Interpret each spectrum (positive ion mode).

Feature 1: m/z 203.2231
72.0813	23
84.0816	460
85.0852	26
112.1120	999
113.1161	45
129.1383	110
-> Tentative composition C10H27N4+. The call may need more than this one scan. Much of the strong signal is not assigned to this ion. Retention 0.2 min.

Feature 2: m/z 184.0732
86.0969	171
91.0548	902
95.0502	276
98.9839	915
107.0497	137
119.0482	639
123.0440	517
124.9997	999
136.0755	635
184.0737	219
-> [M]+ of C5H15NO4P, probably Phosphocholine, C[N+](C)(C)CCOP(=O)([O-])O. (p = 0.84). Retention 0.3 min.
Possible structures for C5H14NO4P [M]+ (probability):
  84% Phosphocholine, C[N+](C)(C)CCOP(=O)([O-])O
  16% not listed
Peak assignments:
  m/z 86.0969 C5H12N+ (loss of H3PO4)
  m/z 98.9839 H4O4P+ (loss of C5H11N)
  m/z 124.9997 C2H6O4P+ (loss of C3H9N)
  m/z 184.0737 C5H15NO4P+ precursor

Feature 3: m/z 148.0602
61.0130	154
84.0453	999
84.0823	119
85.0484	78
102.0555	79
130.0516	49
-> Tentatively glutamic acid, NC(CCC(=O)O)C(=O)O (C5H9NO4, [M+H]+). Class: Carboxylic acids and derivatives. A better scan would help confirm this. (p = 0.61). Retention 0.3 min.
Possible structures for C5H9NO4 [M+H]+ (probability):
  61% glutamic acid, NC(CCC(=O)O)C(=O)O
  3% 4-amino-4-(dioxiran-3-yl)butanoic acid, NC(CCC(=O)O)C1OO1
  36% not listed
Peak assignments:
  m/z 84.0453 C4H6NO+ (loss of CH2O2 + H2O)
  m/z 102.0555 C4H8NO2+ (loss of CH2O2)

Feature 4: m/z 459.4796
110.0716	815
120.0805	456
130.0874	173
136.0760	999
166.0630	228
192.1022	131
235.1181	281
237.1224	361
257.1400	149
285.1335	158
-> Fragments with one fitting formula: 136.0760 C8H10NO+, 120.0805 C8H10N+. Possible markers: 136.0760 (tyrosine immonium), 120.0805 (phenylalanine immonium). Retention 3.2 min.

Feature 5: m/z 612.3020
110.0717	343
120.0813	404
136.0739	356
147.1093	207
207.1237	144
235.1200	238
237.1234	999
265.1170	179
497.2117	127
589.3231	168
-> Fragments with one fitting formula: 120.0813 C8H10N+. Possible markers: 120.0813 (phenylalanine immonium). Retention 3.2 min.

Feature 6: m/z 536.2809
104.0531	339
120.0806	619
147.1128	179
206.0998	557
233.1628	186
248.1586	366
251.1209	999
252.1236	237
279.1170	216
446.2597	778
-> Fragments with one fitting formula: 147.1128 C6H15N2O2+, 120.0806 C8H10N+. Possible markers: 120.0806 (phenylalanine immonium). Retention 3.7 min.

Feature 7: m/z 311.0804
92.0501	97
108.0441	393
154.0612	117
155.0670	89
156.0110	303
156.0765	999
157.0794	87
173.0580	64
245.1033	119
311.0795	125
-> [M+H]+ of C12H14N4O4S, probably Sulfadimethoxine, COc1cc(NS(=O)(=O)c2ccc(N)cc2)nc(OC)n1. (p = 0.79). Retention 3.8 min.
Possible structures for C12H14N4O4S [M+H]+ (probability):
  79% Sulfadimethoxine, COc1cc(NS(=O)(=O)c2ccc(N)cc2)nc(OC)n1
  9% sulphamoprine, COc1cc(OC)nc(NS(=O)(=O)c2ccc(N)cc2)n1
  5% Sulfadoxine, COc1ncnc(NS(=O)(=O)c2ccc(N)cc2)c1OC
  7% not listed
Peak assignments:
  m/z 92.0501 C6H6N+ (*c1ccc(N)cc1)
  m/z 108.0441 C6H6NO+
  m/z 154.0612 C6H8N3O2+ (*Nc1cc(OC)nc(OC)n1)
  m/z 156.0110 C6H6NO2S+ (*S(=O)(=O)c1ccc(N)cc1)
  m/z 156.0765 C6H10N3O2+ (*Nc1cc(OC)nc(OC)n1)
  m/z 245.1033 C12H13N4O2+ (loss of H2O2S)
  m/z 311.0795 C12H15N4O4S+ precursor

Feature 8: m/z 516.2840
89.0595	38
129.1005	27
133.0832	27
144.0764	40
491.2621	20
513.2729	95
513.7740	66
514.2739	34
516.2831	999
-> Fragments with one fitting formula: 89.0595 C4H9O2+. Possible markers: 89.0595 (polyethylene glycol unit). Retention 3.8 min.

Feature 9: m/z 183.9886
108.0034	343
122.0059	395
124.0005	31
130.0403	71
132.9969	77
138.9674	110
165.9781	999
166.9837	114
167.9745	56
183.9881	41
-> Tentatively 2-hydroxysulfanyl-1,3-benzothiazole, OSc1nc2ccccc2s1 (C7H5NOS2, [M+H]+). (p = 0.60). Retention 3.9 min.
Possible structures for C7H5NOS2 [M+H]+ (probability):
  60% 2-hydroxysulfanyl-1,3-benzothiazole, OSc1nc2ccccc2s1
  40% not listed
Peak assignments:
  m/z 108.0034 C6H4S+•
  m/z 122.0059 C6H4NS+ (loss of CH2OS)
  m/z 165.9781 C7H4NS2+ (loss of H2O)
  m/z 183.9881 C7H6NOS2+ precursor

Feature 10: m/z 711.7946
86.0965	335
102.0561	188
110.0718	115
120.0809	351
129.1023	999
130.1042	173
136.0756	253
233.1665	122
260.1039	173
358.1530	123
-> Fragments with one fitting formula: 136.0756 C8H10NO+, 120.0809 C8H10N+, 86.0965 C5H12N+. Possible markers: 136.0756 (tyrosine immonium), 120.0809 (phenylalanine immonium), 86.0965 (leucine or isoleucine immonium). Retention 4.0 min.

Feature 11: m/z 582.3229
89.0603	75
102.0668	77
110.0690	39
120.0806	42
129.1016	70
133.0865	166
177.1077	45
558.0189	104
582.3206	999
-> Fragments with one fitting formula: 120.0806 C8H10N+, 89.0603 C4H9O2+. Possible markers: 120.0806 (phenylalanine immonium), 89.0603 (polyethylene glycol unit). Retention 4.0 min.

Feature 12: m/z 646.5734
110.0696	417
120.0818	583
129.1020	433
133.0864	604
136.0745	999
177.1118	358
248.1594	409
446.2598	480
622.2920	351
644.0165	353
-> No annotation. Retention 4.1 min.

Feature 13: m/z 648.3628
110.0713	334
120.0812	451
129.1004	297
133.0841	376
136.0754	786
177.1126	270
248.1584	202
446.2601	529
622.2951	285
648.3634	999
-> Fragments with one fitting formula: 120.0812 C8H10N+, 110.0713 C5H8N3+. Possible markers: 120.0812 (phenylalanine immonium), 110.0713 (histidine immonium). Retention 4.1 min.

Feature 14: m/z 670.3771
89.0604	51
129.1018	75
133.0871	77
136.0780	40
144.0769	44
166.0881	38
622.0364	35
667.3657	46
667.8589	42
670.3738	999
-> Fragments with one fitting formula: 89.0604 C4H9O2+. Possible markers: 89.0604 (polyethylene glycol unit). Retention 4.1 min.

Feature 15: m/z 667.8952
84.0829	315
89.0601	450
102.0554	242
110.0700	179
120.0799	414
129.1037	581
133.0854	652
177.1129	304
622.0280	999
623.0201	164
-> Fragments with one fitting formula: 102.0554 C4H8NO2+, 89.0601 C4H9O2+. Possible markers: 89.0601 (polyethylene glycol unit). Retention 4.1 min.

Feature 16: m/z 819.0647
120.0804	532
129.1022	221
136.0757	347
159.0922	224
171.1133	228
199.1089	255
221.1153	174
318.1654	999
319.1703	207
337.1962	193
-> Fragments with one fitting formula: 159.0922 C10H11N2+, 136.0757 C8H10NO+, 120.0804 C8H10N+. Possible markers: 159.0922 (tryptophan immonium), 136.0757 (tyrosine immonium), 120.0804 (phenylalanine immonium). Retention 4.3 min.

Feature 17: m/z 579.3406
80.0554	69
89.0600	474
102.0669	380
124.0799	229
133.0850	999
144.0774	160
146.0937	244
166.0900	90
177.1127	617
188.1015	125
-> Fragments with one fitting formula: 89.0600 C4H9O2+. Possible markers: 89.0600 (polyethylene glycol unit). Retention 4.3 min.

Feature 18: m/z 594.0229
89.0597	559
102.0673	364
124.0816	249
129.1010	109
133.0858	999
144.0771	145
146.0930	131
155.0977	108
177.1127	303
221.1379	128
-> Fragments with one fitting formula: 89.0597 C4H9O2+. Possible markers: 89.0597 (polyethylene glycol unit). Retention 4.3 min.

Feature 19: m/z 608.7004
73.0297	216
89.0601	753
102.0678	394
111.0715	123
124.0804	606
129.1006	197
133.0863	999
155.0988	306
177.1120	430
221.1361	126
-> Fragments with one fitting formula: 89.0601 C4H9O2+. Possible markers: 89.0601 (polyethylene glycol unit). Retention 4.4 min.

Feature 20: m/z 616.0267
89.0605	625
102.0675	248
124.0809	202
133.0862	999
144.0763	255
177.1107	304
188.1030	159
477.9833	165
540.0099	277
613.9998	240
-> No confident match or formula. Retention 4.4 min.

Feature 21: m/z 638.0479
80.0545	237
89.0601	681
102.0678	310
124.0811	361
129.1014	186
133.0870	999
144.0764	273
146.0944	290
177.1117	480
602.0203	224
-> Fragments with one fitting formula: 89.0601 C4H9O2+. Possible markers: 89.0601 (polyethylene glycol unit). Retention 4.4 min.

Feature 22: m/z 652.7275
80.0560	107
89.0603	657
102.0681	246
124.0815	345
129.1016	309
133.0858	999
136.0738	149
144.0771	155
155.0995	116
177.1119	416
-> Fragments with one fitting formula: 89.0603 C4H9O2+. Possible markers: 89.0603 (polyethylene glycol unit). Retention 4.4 min.

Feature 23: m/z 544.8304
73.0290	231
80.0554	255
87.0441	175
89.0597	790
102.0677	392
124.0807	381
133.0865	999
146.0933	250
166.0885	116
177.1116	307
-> Fragments with one fitting formula: 89.0597 C4H9O2+, 87.0441 C4H7O2+, 73.0290 C3H5O2+. Possible markers: 89.0597 (polyethylene glycol unit). Retention 4.5 min.

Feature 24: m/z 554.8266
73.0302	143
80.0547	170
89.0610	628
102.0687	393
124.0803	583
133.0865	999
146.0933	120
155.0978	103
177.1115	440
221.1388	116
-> Unassigned. Retention 4.5 min.

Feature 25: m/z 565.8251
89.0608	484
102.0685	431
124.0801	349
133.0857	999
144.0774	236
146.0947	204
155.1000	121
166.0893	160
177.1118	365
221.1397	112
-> No annotation. Retention 4.5 min.

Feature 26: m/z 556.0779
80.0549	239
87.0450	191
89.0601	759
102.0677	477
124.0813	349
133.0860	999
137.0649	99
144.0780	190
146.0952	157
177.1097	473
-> Fragments with one fitting formula: 89.0601 C4H9O2+. Possible markers: 89.0601 (polyethylene glycol unit). Retention 4.5 min.

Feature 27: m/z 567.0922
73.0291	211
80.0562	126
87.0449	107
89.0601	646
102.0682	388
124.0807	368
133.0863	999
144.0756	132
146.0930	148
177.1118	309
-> Fragments with one fitting formula: 89.0601 C4H9O2+, 73.0291 C3H5O2+. Possible markers: 89.0601 (polyethylene glycol unit). Retention 4.5 min.

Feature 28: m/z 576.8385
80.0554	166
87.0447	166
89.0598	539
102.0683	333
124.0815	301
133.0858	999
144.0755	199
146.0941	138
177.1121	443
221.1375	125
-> Fragments with one fitting formula: 89.0598 C4H9O2+, 87.0447 C4H7O2+. Possible markers: 89.0598 (polyethylene glycol unit). Retention 4.5 min.

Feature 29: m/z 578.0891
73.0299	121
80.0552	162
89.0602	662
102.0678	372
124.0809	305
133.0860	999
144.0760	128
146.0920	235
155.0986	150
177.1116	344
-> Fragments with one fitting formula: 89.0602 C4H9O2+. Possible markers: 89.0602 (polyethylene glycol unit). Retention 4.6 min.

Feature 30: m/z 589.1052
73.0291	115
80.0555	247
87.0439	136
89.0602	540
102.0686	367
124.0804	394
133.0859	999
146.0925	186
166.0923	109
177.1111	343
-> Fragments with one fitting formula: 89.0602 C4H9O2+, 87.0439 C4H7O2+, 73.0291 C3H5O2+. Possible markers: 89.0602 (polyethylene glycol unit). Retention 4.6 min.

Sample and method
Instrument: impact
Run type: pooled QC
MassIVE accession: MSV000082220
